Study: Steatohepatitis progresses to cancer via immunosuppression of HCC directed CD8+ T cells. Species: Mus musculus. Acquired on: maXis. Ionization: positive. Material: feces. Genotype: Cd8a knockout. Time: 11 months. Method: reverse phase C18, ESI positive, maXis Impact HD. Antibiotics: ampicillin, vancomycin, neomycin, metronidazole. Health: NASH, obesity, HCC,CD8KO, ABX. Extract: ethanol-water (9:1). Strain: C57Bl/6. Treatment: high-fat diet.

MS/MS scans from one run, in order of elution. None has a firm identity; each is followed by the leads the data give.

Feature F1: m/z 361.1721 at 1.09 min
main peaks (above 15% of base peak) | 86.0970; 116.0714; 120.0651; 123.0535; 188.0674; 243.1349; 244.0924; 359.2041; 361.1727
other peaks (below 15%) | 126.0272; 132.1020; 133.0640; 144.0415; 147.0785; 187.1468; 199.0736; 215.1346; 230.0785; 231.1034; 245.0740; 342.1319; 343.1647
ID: By mass alone: 120.0651 C4H10NO3+, 116.0714 C5H10NO2+, 86.0970 C5H12N+. Often a marker: 86.0970 (leucine or isoleucine immonium); isomers are possible. No confident formula. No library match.

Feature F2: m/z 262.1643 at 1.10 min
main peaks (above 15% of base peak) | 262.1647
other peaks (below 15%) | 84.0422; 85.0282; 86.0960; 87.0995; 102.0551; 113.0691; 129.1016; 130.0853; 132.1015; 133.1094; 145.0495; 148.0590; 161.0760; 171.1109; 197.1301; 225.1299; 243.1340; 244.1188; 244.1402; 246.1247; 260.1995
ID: By mass alone: 102.0551 C4H8NO2+, 86.0960 C5H12N+. Often a marker: 86.0960 (leucine or isoleucine immonium); isomers are possible. No confident formula. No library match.

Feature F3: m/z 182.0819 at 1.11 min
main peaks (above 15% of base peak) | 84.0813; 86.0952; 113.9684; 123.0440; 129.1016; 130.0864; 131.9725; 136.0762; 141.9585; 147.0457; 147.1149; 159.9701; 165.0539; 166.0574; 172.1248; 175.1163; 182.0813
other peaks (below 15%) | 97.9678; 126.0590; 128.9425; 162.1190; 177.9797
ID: C9H12NO3+; most likely C9H11NO3 as [M+H]+. No structure assigned.

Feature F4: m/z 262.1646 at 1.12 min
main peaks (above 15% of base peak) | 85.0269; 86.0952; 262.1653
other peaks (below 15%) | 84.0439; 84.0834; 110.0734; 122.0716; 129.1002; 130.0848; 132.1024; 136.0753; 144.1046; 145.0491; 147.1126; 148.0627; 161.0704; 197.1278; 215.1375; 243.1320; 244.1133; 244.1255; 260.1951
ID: By mass alone: 86.0952 C5H12N+. Often a marker: 86.0952 (leucine or isoleucine immonium); isomers are possible. No confident formula. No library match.

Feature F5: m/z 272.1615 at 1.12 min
main peaks (above 15% of base peak) | 127.0866 [C6H11N2O+]; 155.0815 [C7H11N2O2+]; 173.0904 [C7H13N2O3+]; 215.1412 [C10H19N2O3+]; 240.1123; 272.1624 [C12H22N3O4+ (precursor)]
other peaks (below 15%) | 84.0794 [C5H10N+]; 91.0522; 116.0710 [C5H10NO2+]; 129.1015 [C6H13N2O+]; 130.0887; 137.0647; 144.1037; 156.0782; 166.0853 [C9H12NO2+]; 175.1277; 193.0923; 195.1102; 211.1076 [C10H15N2O3+]; 235.1271; 255.1212; 270.1571
ID: C12H22N3O4+; most likely C12H21N3O4 as [M+H]+. No structure assigned. This scan alone may not settle the call. Confidence 0.72.

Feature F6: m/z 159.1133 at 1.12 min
main peaks (above 15% of base peak) | 84.0810 [C5H10N+]; 86.0956 [C5H12N+]; 101.1097; 112.0787; 117.0583; 129.0995; 130.0846 [C6H12NO2+]; 143.1223; 147.1133; 159.1122 [C7H15N2O2+ (precursor)]
other peaks (below 15%) | 76.0510; 85.0394 [C3H5N2O+]; 97.9671; 98.0592 [C5H8NO+]; 100.0746 [C5H10NO+]; 113.0682; 114.0882; 114.9734; 126.9621; 134.9928; 141.9567; 142.0694
ID: C7H15N2O2+; most likely C7H14N2O2 as [M+H]+. No structure assigned. Confidence 0.82.
Ranked candidates for C7H14N2O2 [M+H]+: 0.16 NCCCCCNC(=O)C=O (in silico) | 0.04 CC(=O)C(=O)NCCCCN (in silico) | 0.80 none of these

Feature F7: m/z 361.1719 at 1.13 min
main peaks (above 15% of base peak) | 116.0701 [C5H10NO2+]; 123.0557 [C6H7N2O+]; 126.0304 [C4H4N3O2+]; 181.0613 [C8H9N2O3+]; 188.0674 [C6H10N3O4+]; 215.1425; 217.1177 [C9H17N2O4+]; 243.1367; 244.0925 [C9H14N3O5+]; 359.2018; 361.1740 [C14H25N4O7+ (precursor)]
other peaks (below 15%) | 85.0272; 86.0951 [C5H12N+]; 120.0657 [C4H10NO3+]; 132.0986; 144.0382; 187.1101; 187.1432 [C9H19N2O2+]; 342.1317; 343.1607 [C14H23N4O6+]; 344.1874; 359.1551
ID: Tentative composition C14H25N4O7+. The call may need more than this one scan. Confidence 0.51.

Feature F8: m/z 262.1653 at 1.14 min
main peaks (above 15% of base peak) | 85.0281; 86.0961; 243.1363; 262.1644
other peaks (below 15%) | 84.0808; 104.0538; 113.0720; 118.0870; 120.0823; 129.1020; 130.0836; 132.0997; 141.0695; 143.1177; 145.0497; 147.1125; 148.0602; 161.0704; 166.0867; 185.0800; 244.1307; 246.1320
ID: By mass alone: 118.0870 C5H12NO2+, 113.0720 C5H9N2O+, 86.0961 C5H12N+, 84.0808 C5H10N+. Often a marker: 86.0961 (leucine or isoleucine immonium); isomers are possible. No confident formula. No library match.

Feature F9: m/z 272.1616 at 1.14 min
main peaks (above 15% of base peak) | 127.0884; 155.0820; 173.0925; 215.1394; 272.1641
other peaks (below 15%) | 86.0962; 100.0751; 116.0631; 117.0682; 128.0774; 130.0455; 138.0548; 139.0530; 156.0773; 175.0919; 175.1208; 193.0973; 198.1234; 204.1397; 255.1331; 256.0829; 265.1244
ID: Precursor loses NH3 to 255.1331. By mass alone: 86.0962 C5H12N+. Often a marker: 86.0962 (leucine or isoleucine immonium); isomers are possible. No confident formula. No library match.

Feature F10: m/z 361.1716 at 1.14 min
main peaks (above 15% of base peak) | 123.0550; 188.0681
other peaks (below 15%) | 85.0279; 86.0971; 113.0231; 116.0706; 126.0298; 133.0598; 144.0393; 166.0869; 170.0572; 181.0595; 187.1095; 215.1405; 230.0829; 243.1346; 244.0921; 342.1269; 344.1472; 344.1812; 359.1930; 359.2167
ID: Precursor loses NH3 to 344.1472. By mass alone: 116.0706 C5H10NO2+, 86.0971 C5H12N+. No confident formula. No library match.

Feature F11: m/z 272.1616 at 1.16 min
main peaks (above 15% of base peak) | 127.0868 [C6H11N2O+]; 155.0827 [C7H11N2O2+]; 173.0894; 215.1401 [C10H19N2O3+]; 272.1613 [C12H22N3O4+ (precursor)]
other peaks (below 15%) | 116.0693 [C5H10NO2+]; 129.9117; 134.0485; 136.0766 [C8H10NO+]; 147.1134 [C6H15N2O2+]; 157.0978 [C7H13N2O2+]; 166.0708; 175.1190; 187.0904; 201.1398; 211.1101; 216.1423; 232.1228; 234.1292; 240.1230; 254.1015; 255.1599
ID: C12H22N3O4+; most likely C12H21N3O4 as [M+H]+. No structure assigned. This scan alone may not settle the call. Confidence 0.71.

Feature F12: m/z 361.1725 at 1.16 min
main peaks (above 15% of base peak) | 116.0704 [C5H10NO2+]; 123.0557 [C6H7N2O+]; 188.0665 [C6H10N3O4+]; 361.1715 [C14H25N4O7+ (precursor)]
other peaks (below 15%) | 86.0971 [C5H12N+]; 102.0567; 113.0232 [C5H5O3+]; 126.0329; 144.0401 [C4H6N3O3+]; 147.1144 [C6H15N2O2+]; 170.0592 [C11H8NO+]; 187.1075 [C8H15N2O3+]; 197.1331; 198.0758 [C9H12NO4+]; 216.1027 [C13H14NO2+]; 243.1356 [C11H19N2O4+]; 244.0927 [C9H14N3O5+]; 342.1309; 343.1622 [C14H23N4O6+]; 344.1440 [C14H22N3O7+]; 359.2028; 359.2659
ID: Tentative composition C14H25N4O7+. Confidence 0.68.

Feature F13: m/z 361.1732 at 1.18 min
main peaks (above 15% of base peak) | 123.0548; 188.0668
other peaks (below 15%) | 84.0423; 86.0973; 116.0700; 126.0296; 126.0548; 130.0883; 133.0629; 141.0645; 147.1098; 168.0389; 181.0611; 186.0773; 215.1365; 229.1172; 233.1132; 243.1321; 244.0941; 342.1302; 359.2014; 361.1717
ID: By mass alone: 116.0700 C5H10NO2+, 86.0973 C5H12N+. No confident formula. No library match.

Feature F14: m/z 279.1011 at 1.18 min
main peaks (above 15% of base peak) | 84.0442 [C4H6NO+]; 104.0529 [C4H10NS+]; 120.0807 [C8H10N+]; 150.0581 [C5H12NO2S+]; 262.0753 [C10H16NO5S+]; 279.1027 [C10H19N2O5S+ (precursor)]
other peaks (below 15%) | 116.0726; 121.0800 [C4H13N2S+]; 130.0495 [C5H8NO3+]; 130.0839; 133.0317 [C5H9O2S+]; 142.0654 [C10H8N+]; 143.1153; 151.0588; 168.0646 [C8H10NO3+]; 179.1219 [C7H19N2OS+]; 183.1801; 214.1481; 216.0753; 230.1085; 262.0199; 277.1657
ID: Tentatively gamma-Glutamylmethionine, CSCCC(NC(=O)CCC(N)C(=O)O)C(=O)O (C10H18N2O5S, [M+H]+). Likely class: Carboxylic acids and derivatives. This scan alone may not settle the call. Confidence 0.58.
Ranked candidates for C10H18N2O5S [M+H]+: 0.58 gamma-Glutamylmethionine, CSCCC(NC(=O)CCC(N)C(=O)O)C(=O)O | 0.42 none of these

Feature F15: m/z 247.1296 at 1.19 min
main peaks (above 15% of base peak) | 84.0425; 86.0976 [C5H12N+]; 118.0862 [C5H12NO2+]; 132.1037; 141.1034 [C7H13N2O+]; 143.1174 [C7H15N2O+]; 189.1245 [C8H17N2O3+]; 201.1259; 247.1279 [C10H19N2O5+ (precursor)]
other peaks (below 15%) | 84.0820 [C5H10N+]; 120.0797 [C8H10N+]; 129.0661 [C5H9N2O2+]; 129.1065; 157.1011; 171.1020 [C9H15O3+]; 175.1042; 184.0992; 187.1077 [C8H15N2O3+]; 212.0935 [C10H14NO4+]; 229.1165 [C10H17N2O4+]; 230.1076; 238.1227
ID: C10H19N2O5+; most likely C10H18N2O5 as [M+H]+. No structure assigned. Likely class: Carboxylic acids and derivatives. Confidence 0.71.
Ranked candidates for C10H18N2O5 [M+H]+: 0.14 aspartylleucine, CC(C)CC(NC(=O)C(N)CC(=O)O)C(=O)O | 0.05 gamma-glutamylvaline, CC(C)C(NC(=O)CCC(N)C(=O)O)C(=O)O | 0.04 Asp-Ile, CCC(C)C(NC(=O)C(N)CC(=O)O)C(=O)O | 0.77 none of these
